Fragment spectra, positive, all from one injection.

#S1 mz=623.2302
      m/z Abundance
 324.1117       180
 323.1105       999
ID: Tentatively Salidroside, OCC1OC(OCCc2ccc(O)cc2)C(O)C(O)C1O or a related isomer (C14H20O7, [2M+Na]+). This ion alone may not settle the call. RT = 19.8 min

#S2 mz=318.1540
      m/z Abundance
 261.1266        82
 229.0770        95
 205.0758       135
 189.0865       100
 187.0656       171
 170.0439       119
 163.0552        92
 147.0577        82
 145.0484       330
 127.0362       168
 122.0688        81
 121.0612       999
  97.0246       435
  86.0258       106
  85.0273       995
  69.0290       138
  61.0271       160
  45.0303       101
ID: Likely formula C14H20O7 ([M+NH4]+, ion C14H24NO7+). Much of the strong signal is not assigned to this ion. RT = 20.0 min

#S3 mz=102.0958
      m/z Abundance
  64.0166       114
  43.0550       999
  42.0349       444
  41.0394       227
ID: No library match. Formula: undetermined. RT = 31.0 min

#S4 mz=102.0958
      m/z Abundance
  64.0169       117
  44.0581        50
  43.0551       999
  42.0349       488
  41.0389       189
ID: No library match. Formula: undetermined. RT = 31.8 min

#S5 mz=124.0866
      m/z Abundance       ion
 124.0858       723 precursor
  43.0358        61
  42.0344       999 C2H4N+ loss of C4H6N2
ID: Likely formula C6H9N3 ([M+H]+, ion C6H10N3+). RT = 38.0 min.
Ranked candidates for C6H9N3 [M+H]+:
  benzene-1,3,5-triamine, Nc1cc(N)cc(N)c1: 0.33
  3,3'-Iminobispropanenitrile, N#CCCNCCC#N: 0.08
  benzene-1,2,4-triamine, Nc1ccc(N)c(N)c1: 0.04
  not listed: 0.55

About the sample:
Organism: Fraxinus excelsior
Instrument: 6520 Q-TOF LC/MS (Agilent)
Sample metadata: health: low susceptibility to ash dieback (tolerant); genotype: tree genotype C; material: leaf; extract: 80% methanol
Study: MetaboLights MTBLS372 - GNPS Metabolomic profiling of Fraxinus excelsior genotypes tolerant or susceptible to ash dieback disease reveals changes in iridoid glycosides
Keywords: Fraxinus excelsior
MassIVE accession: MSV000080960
